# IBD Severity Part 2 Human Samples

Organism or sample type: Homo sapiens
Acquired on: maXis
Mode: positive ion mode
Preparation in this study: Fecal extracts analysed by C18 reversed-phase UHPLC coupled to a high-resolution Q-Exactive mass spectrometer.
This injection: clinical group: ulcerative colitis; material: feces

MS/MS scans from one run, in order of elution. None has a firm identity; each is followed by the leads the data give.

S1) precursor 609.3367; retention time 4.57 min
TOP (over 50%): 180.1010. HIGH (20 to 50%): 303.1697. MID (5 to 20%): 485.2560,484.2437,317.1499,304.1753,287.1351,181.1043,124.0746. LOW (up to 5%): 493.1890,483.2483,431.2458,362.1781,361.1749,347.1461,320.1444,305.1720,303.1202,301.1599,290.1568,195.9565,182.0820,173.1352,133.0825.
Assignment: Likely formula C33H44N4O7 ([M+H]+, ion C33H45N4O7+). Class: Tetrapyrroles and derivatives.
Structure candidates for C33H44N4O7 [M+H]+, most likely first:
  CCC1=C(C)C(Cc2[nH]c(Cc3[nH]c(CC4NC(=O)C(C)=C4CCO)c(C)c3CCC(=O)O)c(CCC(=O)O)c2C)NC1=O: 30%
  CC=C1C(=O)NC(Cc2[nH]c(Cc3[nH]c(=CC4NC(=O)C(C)C4CC)c(=CO)c3CCC(=O)O)c(CCC(=O)O)c2C)C1C: 4%
  CCC1C(=O)NC(Cc2[nH]c(Cc3[nH]c(C=C4NC(=O)C(C)C4CC)c(C)c3CCC(=O)O)c(CCC(=O)O)c2C)C1=CO: 4%
  not listed: 62%
Fragment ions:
  484.2437 C31H34NO4+
  303.1697 C17H23N2O3+
  180.1010 C10H14NO2+
  124.0746 C7H10NO+

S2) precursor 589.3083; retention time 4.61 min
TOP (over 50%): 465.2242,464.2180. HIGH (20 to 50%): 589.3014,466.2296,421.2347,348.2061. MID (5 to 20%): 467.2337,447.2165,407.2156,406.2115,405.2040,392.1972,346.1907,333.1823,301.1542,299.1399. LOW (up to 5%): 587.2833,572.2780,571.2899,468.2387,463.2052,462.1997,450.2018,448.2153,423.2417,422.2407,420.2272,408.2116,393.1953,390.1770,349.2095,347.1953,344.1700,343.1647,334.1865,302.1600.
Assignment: Likely formula C33H40N4O6 ([M+H]+, ion C33H41N4O6+). Class: Tetrapyrroles and derivatives.
Structure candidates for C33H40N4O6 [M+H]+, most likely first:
  CC=C1C(=CC2=NC(=Cc3[nH]c(CC4NC(=O)C(CC)=C4C)c(C)c3CCC(=O)O)C(CCC(=O)O)=C2C)NC(=O)C1C (in silico): 13%
  not listed: 87%
Fragment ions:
  589.3014 precursor
  465.2242 C28H33O6+
  464.2180 C31H30NO3+
  462.1997 C26H28N3O5+
  405.2040 C26H29O4+
  392.1972 C28H26NO+
  333.1823 C23H25O2+
  301.1542 C17H21N2O3+

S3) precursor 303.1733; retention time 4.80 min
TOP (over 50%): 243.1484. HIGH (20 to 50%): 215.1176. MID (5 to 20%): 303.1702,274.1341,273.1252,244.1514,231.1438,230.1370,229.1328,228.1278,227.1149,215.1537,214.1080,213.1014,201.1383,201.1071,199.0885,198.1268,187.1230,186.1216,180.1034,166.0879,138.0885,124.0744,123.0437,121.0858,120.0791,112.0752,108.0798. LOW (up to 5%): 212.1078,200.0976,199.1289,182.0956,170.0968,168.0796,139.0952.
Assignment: Tentatively CCC1=C(C)C(=O)NC1=Cc1[nH]c(C)c(CCC(=O)O)c1C or a related isomer (C17H22N2O3, [M+H]+). Class: Tetrapyrroles and derivatives.
Structure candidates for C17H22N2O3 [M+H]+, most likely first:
  CCC1=C(C)C(=O)NC1=Cc1[nH]c(C)c(CCC(=O)O)c1C: 20%
  CCC1=C(CC)C(=Cc2[nH]cc(CCC(=O)O)c2C)NC1=O: 4%
  CCC1=C(C)C(=O)NC1=Cc1cc(C)c(CCCC(=O)O)[nH]1: 3%
  not listed: 73%
Fragment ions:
  303.1702 precursor
  243.1484 C15H19N2O+ loss of C2H4O2
  229.1328 C14H17N2O+ loss of C3H6O2
  215.1537 C14H19N2+ loss of C3H4O3
  214.1080 C13H14N2O+•
  213.1014 C13H13N2O+ loss of C4H10O2
  201.1383 C13H17N2+
  198.1268 C14H16N+
  182.0956 C13H12N+
  168.0796 C12H10N+
  124.0744 C7H10NO+
  123.0437 C7H7O2+
  121.0858 C5H13O3+
  120.0791 C8H10N+
  112.0752 C6H10NO+
  108.0798 C7H10N+

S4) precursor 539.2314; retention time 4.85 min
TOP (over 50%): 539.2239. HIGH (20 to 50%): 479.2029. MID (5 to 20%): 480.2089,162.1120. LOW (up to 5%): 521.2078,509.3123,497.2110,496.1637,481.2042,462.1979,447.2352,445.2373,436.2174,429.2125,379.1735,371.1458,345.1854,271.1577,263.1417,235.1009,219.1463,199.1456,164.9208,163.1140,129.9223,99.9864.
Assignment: Ion formula probably C28H36NaO9+.

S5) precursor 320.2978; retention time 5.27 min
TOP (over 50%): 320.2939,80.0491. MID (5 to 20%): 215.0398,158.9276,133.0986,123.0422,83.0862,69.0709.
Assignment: Ion formula probably C21H38NO+. A better scan would help confirm this.
Fragment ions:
  320.2939 precursor
  80.0491 C5H6N+

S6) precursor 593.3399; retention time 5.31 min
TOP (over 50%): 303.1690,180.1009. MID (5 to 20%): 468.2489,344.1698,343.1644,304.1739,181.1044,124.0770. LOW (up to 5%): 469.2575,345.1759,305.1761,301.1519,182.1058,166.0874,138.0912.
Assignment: [M+H]+ of C33H44N4O6; best candidate, uncertain: Urobilinogen, CCC1=C(C)C(Cc2[nH]c(Cc3[nH]c(CC4NC(=O)C(C)=C4CC)c(C)c3CCC(=O)O)c(CCC(=O)O)c2C)NC1=O. Class: Tetrapyrroles and derivatives.
Structure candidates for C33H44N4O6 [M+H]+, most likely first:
  Urobilinogen, CCC1=C(C)C(Cc2[nH]c(Cc3[nH]c(CC4NC(=O)C(C)=C4CC)c(C)c3CCC(=O)O)c(CCC(=O)O)c2C)NC1=O: 65%
  CCC1=C(C)C(Cc2[nH]c(Cc3[nH]c(CC4NC(=O)C(CC)=C4C)c(C)c3CCC(=O)O)c(CCC(=O)O)c2C)NC1=O: 6%
  not listed: 29%
Fragment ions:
  468.2489 C31H34NO3+
  343.1644 C19H23N2O4+
  303.1690 C17H23N2O3+
  180.1009 C10H14NO2+

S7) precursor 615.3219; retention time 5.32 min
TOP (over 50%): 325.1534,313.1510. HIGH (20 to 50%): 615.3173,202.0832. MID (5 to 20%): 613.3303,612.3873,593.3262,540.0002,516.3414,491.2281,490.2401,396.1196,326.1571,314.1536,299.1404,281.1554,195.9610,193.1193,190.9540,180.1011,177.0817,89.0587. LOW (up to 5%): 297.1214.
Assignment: [M+Na]+ of C33H44N4O6; best candidate, uncertain: Urobilinogen, CCC1=C(C)C(Cc2[nH]c(Cc3[nH]c(CC4NC(=O)C(C)=C4CC)c(C)c3CCC(=O)O)c(CCC(=O)O)c2C)NC1=O. Class: Tetrapyrroles and derivatives.
Structure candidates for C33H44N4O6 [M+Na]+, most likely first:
  Urobilinogen, CCC1=C(C)C(Cc2[nH]c(Cc3[nH]c(CC4NC(=O)C(C)=C4CC)c(C)c3CCC(=O)O)c(CCC(=O)O)c2C)NC1=O: 63%
  CCC1=C(C)C(Cc2[nH]c(Cc3[nH]c(CC4NC(=O)C(CC)=C4C)c(C)c3CCC(=O)O)c(CCC(=O)O)c2C)NC1=O: 7%
  not listed: 30%
Fragment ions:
  615.3173 precursor
  396.1196 C23H19NNaO4+
  299.1404 C22H19O+
  297.1214 C17H17N2O3+
  281.1554 C11H22N4NaO3+
  202.0832 C10H13NNaO2+
  193.1193 C10H18NaO2+
  180.1011 C10H14NO2+

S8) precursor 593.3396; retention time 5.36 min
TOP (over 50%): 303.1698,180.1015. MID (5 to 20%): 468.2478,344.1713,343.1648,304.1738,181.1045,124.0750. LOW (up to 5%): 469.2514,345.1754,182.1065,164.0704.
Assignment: [M+H]+ of C33H44N4O6; best candidate, uncertain: Urobilinogen, CCC1=C(C)C(Cc2[nH]c(Cc3[nH]c(CC4NC(=O)C(C)=C4CC)c(C)c3CCC(=O)O)c(CCC(=O)O)c2C)NC1=O. Class: Tetrapyrroles and derivatives.
Structure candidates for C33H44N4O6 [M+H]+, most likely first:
  Urobilinogen, CCC1=C(C)C(Cc2[nH]c(Cc3[nH]c(CC4NC(=O)C(C)=C4CC)c(C)c3CCC(=O)O)c(CCC(=O)O)c2C)NC1=O: 69%
  CCC1=C(C)C(Cc2[nH]c(Cc3[nH]c(CC4NC(=O)C(CC)=C4C)c(C)c3CCC(=O)O)c(CCC(=O)O)c2C)NC1=O: 6%
  not listed: 25%
Fragment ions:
  343.1648 C22H21N3O+•
  303.1698 C17H23N2O3+
  180.1015 C10H14NO2+
  124.0750 C7H10NO+

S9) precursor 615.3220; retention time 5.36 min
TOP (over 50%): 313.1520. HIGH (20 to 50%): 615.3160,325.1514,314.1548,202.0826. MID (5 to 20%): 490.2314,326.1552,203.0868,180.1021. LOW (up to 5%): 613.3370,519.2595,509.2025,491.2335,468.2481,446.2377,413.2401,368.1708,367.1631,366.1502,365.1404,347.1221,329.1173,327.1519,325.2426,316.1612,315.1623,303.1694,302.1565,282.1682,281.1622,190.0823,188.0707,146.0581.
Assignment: [M+Na]+ of C33H44N4O6; best candidate, uncertain: Urobilinogen, CCC1=C(C)C(Cc2[nH]c(Cc3[nH]c(CC4NC(=O)C(C)=C4CC)c(C)c3CCC(=O)O)c(CCC(=O)O)c2C)NC1=O. Class: Tetrapyrroles and derivatives.
Structure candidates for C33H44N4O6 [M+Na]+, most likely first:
  Urobilinogen, CCC1=C(C)C(Cc2[nH]c(Cc3[nH]c(CC4NC(=O)C(C)=C4CC)c(C)c3CCC(=O)O)c(CCC(=O)O)c2C)NC1=O: 56%
  CCC1=C(C)C(Cc2[nH]c(Cc3[nH]c(CC4NC(=O)C(CC)=C4C)c(C)c3CCC(=O)O)c(CCC(=O)O)c2C)NC1=O: 16%
  not listed: 28%
Fragment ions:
  615.3160 precursor
  313.1520 C18H21N2O3+
  202.0826 C10H13NNaO2+

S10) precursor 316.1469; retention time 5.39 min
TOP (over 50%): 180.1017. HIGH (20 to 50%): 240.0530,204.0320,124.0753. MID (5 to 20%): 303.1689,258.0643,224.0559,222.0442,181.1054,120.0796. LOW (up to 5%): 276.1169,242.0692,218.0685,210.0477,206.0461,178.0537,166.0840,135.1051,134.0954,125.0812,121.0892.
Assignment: Likely calcium adduct ion: CaC13H26NO5+.

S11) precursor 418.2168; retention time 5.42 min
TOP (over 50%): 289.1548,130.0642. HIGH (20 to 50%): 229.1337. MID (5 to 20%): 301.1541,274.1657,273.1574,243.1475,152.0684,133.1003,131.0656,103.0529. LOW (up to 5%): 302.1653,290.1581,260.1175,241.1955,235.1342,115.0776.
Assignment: Likely formula C25H27N3O3 ([M+H]+, ion C25H28N3O3+).
Fragment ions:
  301.1541 C17H21N2O3+
  289.1548 C19H19N3+•
  273.1574 C16H21N2O2+
  243.1475 C15H19N2O+
  133.1003 C10H13+
  130.0642 C9H8N+
  103.0529 C8H7+

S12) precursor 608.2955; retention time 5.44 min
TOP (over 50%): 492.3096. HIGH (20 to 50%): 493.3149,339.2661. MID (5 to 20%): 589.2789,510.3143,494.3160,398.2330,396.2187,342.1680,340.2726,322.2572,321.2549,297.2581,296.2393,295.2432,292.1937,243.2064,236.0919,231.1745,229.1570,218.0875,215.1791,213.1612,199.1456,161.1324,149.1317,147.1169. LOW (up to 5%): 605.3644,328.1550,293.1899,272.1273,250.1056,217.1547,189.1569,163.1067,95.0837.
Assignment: Ion formula probably C28H50NO9S2+.
Fragment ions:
  398.2330 C21H36NO4S+
  328.1550 C16H26NO4S+
  321.2549 C24H33+
  297.2581 C19H37S+
  296.2393 C18H34NS+
  295.2432 C19H35S+
  293.1899 C18H29OS+
  272.1273 C16H18NO3+
  250.1056 C13H16NO4+
  229.1570 C16H21O+
  215.1791 C16H23+
  161.1324 C12H17+
  149.1317 C11H17+

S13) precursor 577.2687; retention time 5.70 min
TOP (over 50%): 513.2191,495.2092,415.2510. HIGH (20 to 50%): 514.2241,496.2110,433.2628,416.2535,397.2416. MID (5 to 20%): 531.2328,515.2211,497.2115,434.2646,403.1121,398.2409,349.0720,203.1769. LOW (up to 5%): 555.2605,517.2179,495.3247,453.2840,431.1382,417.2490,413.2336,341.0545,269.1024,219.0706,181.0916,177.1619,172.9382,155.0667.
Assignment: Ion formula probably C33H36FN2O6+. What was isolated is the M+2 isotope of that ion.

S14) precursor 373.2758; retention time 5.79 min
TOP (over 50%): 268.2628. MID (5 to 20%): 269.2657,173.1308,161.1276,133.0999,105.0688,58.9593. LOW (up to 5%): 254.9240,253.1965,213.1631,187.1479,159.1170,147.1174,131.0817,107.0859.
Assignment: Ion formula probably C24H37O3+. A better scan would help confirm this. Much of the strong signal is not assigned to this ion.

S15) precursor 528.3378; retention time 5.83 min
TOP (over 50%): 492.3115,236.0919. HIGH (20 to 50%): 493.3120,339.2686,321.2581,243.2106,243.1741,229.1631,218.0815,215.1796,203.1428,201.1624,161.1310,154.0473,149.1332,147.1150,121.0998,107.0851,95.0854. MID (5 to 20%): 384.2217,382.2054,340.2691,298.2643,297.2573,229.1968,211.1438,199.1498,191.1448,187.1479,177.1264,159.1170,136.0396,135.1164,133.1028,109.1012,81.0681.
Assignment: Ion formula probably C31H46NO6+. A better scan would help confirm this.

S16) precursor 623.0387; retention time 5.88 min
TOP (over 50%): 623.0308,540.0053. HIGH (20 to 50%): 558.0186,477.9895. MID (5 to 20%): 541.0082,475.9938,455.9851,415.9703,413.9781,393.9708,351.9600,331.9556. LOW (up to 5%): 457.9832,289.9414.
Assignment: Reads as inorganic or metal-containing ion. A better scan would help confirm this.
